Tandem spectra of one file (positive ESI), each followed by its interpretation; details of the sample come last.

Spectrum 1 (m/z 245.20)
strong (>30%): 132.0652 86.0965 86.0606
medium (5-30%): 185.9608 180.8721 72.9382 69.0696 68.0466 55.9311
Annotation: Reads as inorganic or metal-containing ion. A better scan would help confirm this. tR 2.5 min.

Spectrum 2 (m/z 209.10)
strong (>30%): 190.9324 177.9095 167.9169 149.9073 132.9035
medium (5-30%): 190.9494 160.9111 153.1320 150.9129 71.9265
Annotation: Reads as inorganic or metal-containing ion. The spectrum may be mixed. tR 2.5 min.

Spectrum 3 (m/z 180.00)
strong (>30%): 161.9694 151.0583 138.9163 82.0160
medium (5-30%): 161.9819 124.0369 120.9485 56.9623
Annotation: Reads as inorganic or metal-containing ion. A better scan would help confirm this. tR 2.5 min.

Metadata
Source: Mus musculus
Acquired on: ABI Sciex 5600 TripleTOF
Material: serum
Treatment: untreated control
Genotype: wild type
Sample: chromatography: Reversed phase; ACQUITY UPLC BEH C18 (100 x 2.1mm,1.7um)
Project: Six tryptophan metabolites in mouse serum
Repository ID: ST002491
